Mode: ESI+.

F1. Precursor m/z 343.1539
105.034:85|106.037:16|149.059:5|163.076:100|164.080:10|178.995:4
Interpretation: [M+H]+ of C20H22O5; best candidate, uncertain: Di(propylene glycol) dibenzoate, CC(COCC(C)OC(=O)c1ccccc1)OC(=O)c1ccccc1. Class: Benzene and substituted derivatives. Confidence 0.61. RT = 4 s.
Peak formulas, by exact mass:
  163.076: C10H11O2+
  149.059: C9H9O2+
  105.034: C7H5O+
Ranked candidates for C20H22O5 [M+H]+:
  Di(propylene glycol) dibenzoate, CC(COCC(C)OC(=O)c1ccccc1)OC(=O)c1ccccc1 (61%)
  2-(2-benzoyloxypropoxy)propyl benzoate, CC(COC(=O)c1ccccc1)OCC(C)OC(=O)c1ccccc1 (11%)
  3-(3-benzoyloxypropoxy)propyl benzoate, O=C(OCCCOCCCOC(=O)c1ccccc1)c1ccccc1 (10%)
  2-(1-benzoyloxypropan-2-yloxy)propyl benzoate, CC(COC(=O)c1ccccc1)OC(C)COC(=O)c1ccccc1 (9%)
  something else (9%)

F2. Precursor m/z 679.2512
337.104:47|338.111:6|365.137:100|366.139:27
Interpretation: Formula candidates: C40H39O10+ 0.13. RT = 5 s

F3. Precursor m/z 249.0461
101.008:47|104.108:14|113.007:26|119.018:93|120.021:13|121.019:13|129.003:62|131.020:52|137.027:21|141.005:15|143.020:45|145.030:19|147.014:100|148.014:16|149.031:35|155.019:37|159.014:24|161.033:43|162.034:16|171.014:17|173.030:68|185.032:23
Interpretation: Reads as calcium adduct ion (CaC11H14N2Cl+). Confidence 0.58. RT = 14 s

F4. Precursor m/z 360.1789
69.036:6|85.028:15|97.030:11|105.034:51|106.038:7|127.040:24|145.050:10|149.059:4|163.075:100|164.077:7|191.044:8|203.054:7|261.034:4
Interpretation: [M+NH4]+ of C20H22O5; a weak lead is Di(propylene glycol) dibenzoate, CC(COCC(C)OC(=O)c1ccccc1)OC(=O)c1ccccc1 or something close to it. Class: Benzene and substituted derivatives. Confidence 0.64. RT = 18 s.
Peak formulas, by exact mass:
  163.075: C10H11O2+
  149.059: C9H9O2+
  145.050: C6H9O4+
  127.040: C6H7O3+
  105.034: C7H5O+
  97.030: C5H5O2+
  85.028: C4H5O2+
Ranked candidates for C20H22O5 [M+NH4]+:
  Di(propylene glycol) dibenzoate, CC(COCC(C)OC(=O)c1ccccc1)OC(=O)c1ccccc1 (32%)
  2-(2-benzoyloxypropoxy)propyl benzoate, CC(COC(=O)c1ccccc1)OCC(C)OC(=O)c1ccccc1 (17%)
  2-(1-benzoyloxypropan-2-yloxy)propyl benzoate, CC(COC(=O)c1ccccc1)OC(C)COC(=O)c1ccccc1 (9%)
  3-(3-benzoyloxypropoxy)propyl benzoate, O=C(OCCCOCCCOC(=O)c1ccccc1)c1ccccc1 (5%)
  something else (37%)

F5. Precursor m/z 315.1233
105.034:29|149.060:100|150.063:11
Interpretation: [M+H]+ of C18H18O5; best candidate, uncertain: Diethylene glycol dibenzoate, O=C(OCCOCCOC(=O)c1ccccc1)c1ccccc1. Confidence 0.56. RT = 36 s.
Peak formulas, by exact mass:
  149.060: C9H9O2+
  105.034: C7H5O+
Ranked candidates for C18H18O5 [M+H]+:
  Diethylene glycol dibenzoate, O=C(OCCOCCOC(=O)c1ccccc1)c1ccccc1 (56%)
  something else (44%)

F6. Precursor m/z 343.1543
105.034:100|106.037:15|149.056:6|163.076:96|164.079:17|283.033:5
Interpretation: [M+H]+ of C20H22O5; best candidate, uncertain: Di(propylene glycol) dibenzoate, CC(COCC(C)OC(=O)c1ccccc1)OC(=O)c1ccccc1. Class: Benzene and substituted derivatives. Confidence 0.61. RT = 37 s.
Peak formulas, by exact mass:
  163.076: C10H11O2+
  105.034: C7H5O+
Ranked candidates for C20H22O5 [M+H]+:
  Di(propylene glycol) dibenzoate, CC(COCC(C)OC(=O)c1ccccc1)OC(=O)c1ccccc1 (61%)
  2-(2-benzoyloxypropoxy)propyl benzoate, CC(COC(=O)c1ccccc1)OCC(C)OC(=O)c1ccccc1 (11%)
  3-(3-benzoyloxypropoxy)propyl benzoate, O=C(OCCCOCCCOC(=O)c1ccccc1)c1ccccc1 (10%)
  2-(1-benzoyloxypropan-2-yloxy)propyl benzoate, CC(COC(=O)c1ccccc1)OC(C)COC(=O)c1ccccc1 (9%)
  something else (9%)

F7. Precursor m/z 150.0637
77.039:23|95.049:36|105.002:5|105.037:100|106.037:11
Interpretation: Composition C9H9O2+; not identified further. What was isolated is the M+1 isotope of that ion. RT = 40 s

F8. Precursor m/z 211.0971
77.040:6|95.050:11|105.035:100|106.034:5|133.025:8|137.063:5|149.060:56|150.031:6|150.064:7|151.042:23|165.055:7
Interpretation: [M+H]+ of C11H14O4, probably 2-(2-Hydroxyethoxy)ethyl benzoate, O=C(OCCOCCO)c1ccccc1. Class: Benzene and substituted derivatives. Confidence 0.73. RT = 52 s.
Peak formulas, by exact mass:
  165.055: C9H9O3+ loss of C2H6O
  149.060: C9H9O2+ loss of C2H6O2
  105.035: C7H5O+ benzoyl
  95.050: C6H7O+
  77.040: C6H5+ phenyl
Ranked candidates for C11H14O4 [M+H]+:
  2-(2-Hydroxyethoxy)ethyl benzoate, O=C(OCCOCCO)c1ccccc1 (73%)
  something else (27%)

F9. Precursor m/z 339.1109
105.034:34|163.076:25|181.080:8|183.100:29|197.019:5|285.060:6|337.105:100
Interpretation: [M+Na]+ of C18H18O5; best candidate, uncertain: Diethylene glycol dibenzoate, O=C(OCCOCCOC(=O)c1ccccc1)c1ccccc1. What was isolated is the M+2 isotope of that ion. Confidence 0.65. RT = 64 s

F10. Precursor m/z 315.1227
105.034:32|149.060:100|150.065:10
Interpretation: [M+H]+ of C18H18O5; best candidate, uncertain: Diethylene glycol dibenzoate, O=C(OCCOCCOC(=O)c1ccccc1)c1ccccc1. Confidence 0.56. RT = 68 s.
Peak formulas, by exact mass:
  149.060: C9H9O2+
  105.034: C7H5O+
Ranked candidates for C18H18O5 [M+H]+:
  Diethylene glycol dibenzoate, O=C(OCCOCCOC(=O)c1ccccc1)c1ccccc1 (56%)
  something else (44%)

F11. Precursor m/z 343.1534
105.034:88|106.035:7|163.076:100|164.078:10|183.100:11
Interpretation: [M+H]+ of C20H22O5; best candidate, uncertain: Di(propylene glycol) dibenzoate, CC(COCC(C)OC(=O)c1ccccc1)OC(=O)c1ccccc1. Class: Benzene and substituted derivatives. Confidence 0.61. RT = 70 s.
Peak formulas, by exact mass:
  163.076: C10H11O2+
  105.034: C7H5O+
Ranked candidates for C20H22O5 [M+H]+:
  Di(propylene glycol) dibenzoate, CC(COCC(C)OC(=O)c1ccccc1)OC(=O)c1ccccc1 (61%)
  2-(2-benzoyloxypropoxy)propyl benzoate, CC(COC(=O)c1ccccc1)OCC(C)OC(=O)c1ccccc1 (11%)
  3-(3-benzoyloxypropoxy)propyl benzoate, O=C(OCCCOCCCOC(=O)c1ccccc1)c1ccccc1 (10%)
  2-(1-benzoyloxypropan-2-yloxy)propyl benzoate, CC(COC(=O)c1ccccc1)OC(C)COC(=O)c1ccccc1 (9%)
  something else (9%)

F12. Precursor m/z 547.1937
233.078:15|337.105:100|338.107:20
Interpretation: Formula candidates: C26H31N2O11+ 0.10. RT = 79 s

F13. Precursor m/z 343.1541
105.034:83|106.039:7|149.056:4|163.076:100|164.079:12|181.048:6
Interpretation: [M+H]+ of C20H22O5; best candidate, uncertain: Di(propylene glycol) dibenzoate, CC(COCC(C)OC(=O)c1ccccc1)OC(=O)c1ccccc1. Class: Benzene and substituted derivatives. Confidence 0.61. RT = 104 s.
Peak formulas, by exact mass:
  181.048: C9H9O4+
  163.076: C10H11O2+
  105.034: C7H5O+
Ranked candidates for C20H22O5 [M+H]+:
  Di(propylene glycol) dibenzoate, CC(COCC(C)OC(=O)c1ccccc1)OC(=O)c1ccccc1 (61%)
  2-(2-benzoyloxypropoxy)propyl benzoate, CC(COC(=O)c1ccccc1)OCC(C)OC(=O)c1ccccc1 (11%)
  3-(3-benzoyloxypropoxy)propyl benzoate, O=C(OCCCOCCCOC(=O)c1ccccc1)c1ccccc1 (10%)
  2-(1-benzoyloxypropan-2-yloxy)propyl benzoate, CC(COC(=O)c1ccccc1)OC(C)COC(=O)c1ccccc1 (9%)
  something else (9%)

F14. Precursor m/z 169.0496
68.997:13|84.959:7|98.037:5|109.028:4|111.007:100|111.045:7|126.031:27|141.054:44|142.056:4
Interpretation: [M+H]+ of C8H8O4; best candidate, uncertain: 2,6-Dimethoxyquinone, COC1=CC(=O)C=C(OC)C1=O. Class: Organooxygen compounds. Confidence 0.60. RT = 109 s.
Peak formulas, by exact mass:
  141.054: C7H9O3+ loss of CO
  111.045: C6H7O2+ loss of C2H2O2
  111.007: C5H3O3+ loss of C3H6O
  109.028: C6H5O2+ loss of C2H4O2
  68.997: C3HO2+
Ranked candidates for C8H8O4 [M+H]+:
  2,6-Dimethoxyquinone, COC1=CC(=O)C=C(OC)C1=O (60%)
  2,5-Dimethoxy-1,4-benzoquinone, COC1=CC(=O)C(OC)=CC1=O (14%)
  4,5-dimethoxycyclohexa-3,5-diene-1,2-dione, COC1=CC(=O)C(=O)C=C1OC (5%)
  3,5-dimethoxycyclohexa-3,5-diene-1,2-dione, COC1=CC(=O)C(=O)C(OC)=C1 (4%)
  something else (17%)

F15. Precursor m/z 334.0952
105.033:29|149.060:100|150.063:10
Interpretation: Formula candidates: C15H17N3O4P+ 0.11. RT = 126 s

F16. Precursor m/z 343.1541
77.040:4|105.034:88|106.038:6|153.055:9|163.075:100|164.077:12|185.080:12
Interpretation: [M+H]+ of C20H22O5; best candidate, uncertain: Di(propylene glycol) dibenzoate, CC(COCC(C)OC(=O)c1ccccc1)OC(=O)c1ccccc1. Class: Benzene and substituted derivatives. Confidence 0.60. RT = 134 s.
Peak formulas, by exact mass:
  185.080: C9H13O4+
  163.075: C10H11O2+
  153.055: C8H9O3+
  105.034: C7H5O+
  77.040: C6H5+
Ranked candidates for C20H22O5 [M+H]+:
  Di(propylene glycol) dibenzoate, CC(COCC(C)OC(=O)c1ccccc1)OC(=O)c1ccccc1 (60%)
  2-(2-benzoyloxypropoxy)propyl benzoate, CC(COC(=O)c1ccccc1)OCC(C)OC(=O)c1ccccc1 (11%)
  3-(3-benzoyloxypropoxy)propyl benzoate, O=C(OCCCOCCCOC(=O)c1ccccc1)c1ccccc1 (10%)
  2-(1-benzoyloxypropan-2-yloxy)propyl benzoate, CC(COC(=O)c1ccccc1)OC(C)COC(=O)c1ccccc1 (9%)
  something else (10%)

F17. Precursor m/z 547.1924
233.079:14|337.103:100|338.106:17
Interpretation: Formula candidates: C26H31N2O11+ 0.10. RT = 145 s

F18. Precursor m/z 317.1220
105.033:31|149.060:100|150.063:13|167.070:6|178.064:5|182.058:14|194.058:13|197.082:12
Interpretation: Tentative composition C14H21O8+. The call may need more than this one scan. Confidence 0.58. RT = 150 s.
Peak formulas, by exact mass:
  197.082: C10H13O4+
  167.070: C9H11O3+
  149.060: C9H9O2+
  105.033: C7H5O+

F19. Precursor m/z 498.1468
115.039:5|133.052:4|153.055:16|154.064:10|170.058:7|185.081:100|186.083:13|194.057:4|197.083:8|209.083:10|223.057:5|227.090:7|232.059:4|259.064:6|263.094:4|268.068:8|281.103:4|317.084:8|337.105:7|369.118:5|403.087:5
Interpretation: Tentative composition C19H29N3NaO9S+. This ion alone may not settle the call. Confidence 0.81. RT = 150 s.
Peak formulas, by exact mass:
  153.055: C8H9O3+
  133.052: C5H9O4+

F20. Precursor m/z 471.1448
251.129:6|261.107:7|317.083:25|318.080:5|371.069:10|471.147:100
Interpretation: Formula candidates: C16H27N2O14+ 0.10. RT = 154 s

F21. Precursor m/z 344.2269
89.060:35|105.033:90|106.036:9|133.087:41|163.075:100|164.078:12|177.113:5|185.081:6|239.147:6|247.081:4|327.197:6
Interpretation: [M+NH4]+ of C14H30O8, probably heptaethylene glycol, OCCOCCOCCOCCOCCOCCOCCO. Class: Organooxygen compounds. Confidence 0.88. RT = 157 s.
Peak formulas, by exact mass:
  239.147: C10H23O6+
  185.081: C9H13O4+
  177.113: C8H17O4+
  163.075: C10H11O2+
  133.087: C6H13O3+
  105.033: C7H5O+
  89.060: C4H9O2+
Ranked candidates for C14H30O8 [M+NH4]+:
  heptaethylene glycol, OCCOCCOCCOCCOCCOCCOCCO (88%)
  something else (12%)

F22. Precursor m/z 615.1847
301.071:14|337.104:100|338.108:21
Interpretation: Formula candidates: C34H31O11+ 0.22. RT = 161 s

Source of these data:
Organism or sample type: Homo sapiens
Instrument: maXis
Preparation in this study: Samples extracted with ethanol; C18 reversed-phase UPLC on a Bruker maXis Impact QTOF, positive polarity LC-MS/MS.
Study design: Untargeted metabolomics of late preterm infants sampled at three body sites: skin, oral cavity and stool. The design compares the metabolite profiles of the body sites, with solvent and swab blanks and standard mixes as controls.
Clinical group: healthy late preterm infant
Method: C18 RP-UPLC maXis Impact positive mode
Material: skin swab
Repository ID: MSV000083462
